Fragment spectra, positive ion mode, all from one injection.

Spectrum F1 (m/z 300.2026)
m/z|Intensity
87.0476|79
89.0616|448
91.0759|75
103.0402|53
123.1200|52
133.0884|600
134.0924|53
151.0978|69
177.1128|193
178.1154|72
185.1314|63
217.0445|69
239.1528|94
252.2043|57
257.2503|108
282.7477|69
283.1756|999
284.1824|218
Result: The ion is C12H30NO7+. Another ion of the same compound would help confirm this. Elutes at 126 s.

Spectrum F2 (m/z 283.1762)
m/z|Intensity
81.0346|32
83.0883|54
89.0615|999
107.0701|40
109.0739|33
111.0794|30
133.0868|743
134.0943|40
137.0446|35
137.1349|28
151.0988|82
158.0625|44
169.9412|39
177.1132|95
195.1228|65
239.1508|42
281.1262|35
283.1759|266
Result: The ion is C12H27O7+. A better scan would help confirm this. Elutes at 127 s.

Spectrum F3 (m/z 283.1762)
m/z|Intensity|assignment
89.0611|999|C4H9O2+
90.0635|45|
95.0873|38|
107.0702|31|
133.0871|463|C6H13O3+
134.0874|27|
151.0945|60|
156.0843|27|
177.1152|220|
178.0899|24|
188.0644|35|
195.1244|57|C8H19O5+ (loss of C4H8O2)
207.1141|25|
216.0379|23|
219.1257|27|
239.1480|83|
281.0251|27|
283.1777|288|precursor
Result: [M+H]+ of C12H26O7; best candidate, uncertain: Hexaethylene glycol, OCCOCCOCCOCCOCCOCCO. A better scan would help confirm this. (p = 0.52). Elutes at 128 s.
Possible structures for C12H26O7 [M+H]+ (probability): Hexaethylene glycol, OCCOCCOCCOCCOCCOCCO (0.52); not listed (0.48)

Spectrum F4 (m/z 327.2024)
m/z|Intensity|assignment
89.0609|965|C4H9O2+ (*CCOCCO)
90.0656|167|
103.0410|539|
110.0708|139|
121.1035|125|
133.0878|999|C6H13O3+ (*CCOCCOCCO)
147.0684|167|
177.1140|259|C8H17O4+ (*CCOCCOCCOCCO)
221.1393|105|C10H21O5+ (*CCOCCOCCOCCOCCO)
233.0424|173|
265.1224|243|
282.8822|115|
283.1769|502|C12H27O7+ (loss of C2H4O)
285.2841|337|
299.8164|133|
299.9884|99|
311.1333|131|
327.2042|212|precursor
Result: [M+H]+ of C14H30O8, probably heptaethylene glycol, OCCOCCOCCOCCOCCOCCOCCO. (p = 0.86). Elutes at 130 s.
Possible structures for C14H30O8 [M+H]+ (probability): heptaethylene glycol, OCCOCCOCCOCCOCCOCCOCCO (0.86); not listed (0.14)

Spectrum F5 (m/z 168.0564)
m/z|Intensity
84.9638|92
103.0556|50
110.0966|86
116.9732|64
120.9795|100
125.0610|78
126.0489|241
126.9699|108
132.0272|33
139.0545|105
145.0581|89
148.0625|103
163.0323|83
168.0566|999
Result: By mass alone: 103.0556 C8H7+. Formula: undetermined. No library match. Elutes at 131 s.

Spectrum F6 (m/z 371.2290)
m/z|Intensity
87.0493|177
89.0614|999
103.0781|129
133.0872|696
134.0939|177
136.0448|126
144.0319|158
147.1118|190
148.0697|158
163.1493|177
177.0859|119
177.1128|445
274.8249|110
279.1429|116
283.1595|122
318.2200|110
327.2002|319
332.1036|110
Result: By mass alone: 163.1493 C12H19+, 133.0872 C6H13O3+. Formula: undetermined. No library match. Elutes at 132 s.

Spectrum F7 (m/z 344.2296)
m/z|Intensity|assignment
89.0609|999|C4H9O2+ (*CCOCCO)
90.0637|163|
95.0856|76|C7H11+
133.0874|579|C6H13O3+ (*CCOCCOCCO)
134.0904|170|
144.1040|105|
177.1142|454|C8H17O4+ (*CCOCCOCCOCCO)
215.1351|84|
217.1325|93|
229.1003|122|
230.9364|88|
278.1176|127|
298.8182|108|
303.1538|79|
309.2033|127|
326.1712|81|
327.2052|985|C14H31O8+ (loss of NH3)
328.2057|409|
Result: [M+NH4]+ of C14H30O8, probably heptaethylene glycol, OCCOCCOCCOCCOCCOCCOCCO. A better scan would help confirm this. (p = 0.89). Elutes at 133 s.
Possible structures for C14H30O8 [M+NH4]+ (probability): heptaethylene glycol, OCCOCCOCCOCCOCCOCCOCCO (0.89); not listed (0.11)

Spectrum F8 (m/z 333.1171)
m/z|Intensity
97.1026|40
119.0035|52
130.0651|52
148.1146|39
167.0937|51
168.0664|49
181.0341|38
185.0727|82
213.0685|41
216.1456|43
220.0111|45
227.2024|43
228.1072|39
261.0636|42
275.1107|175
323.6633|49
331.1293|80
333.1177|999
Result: By mass alone: 130.0651 C9H8N+, 97.1026 C7H13+. Formula: undetermined. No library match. Elutes at 133 s.

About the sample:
Species: Homo sapiens
Mass spectrometer: maXis
Sample: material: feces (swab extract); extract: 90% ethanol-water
Study: AMG Veg 500 09222016
Tags: fecal, American Gut, plant eaters
Accession: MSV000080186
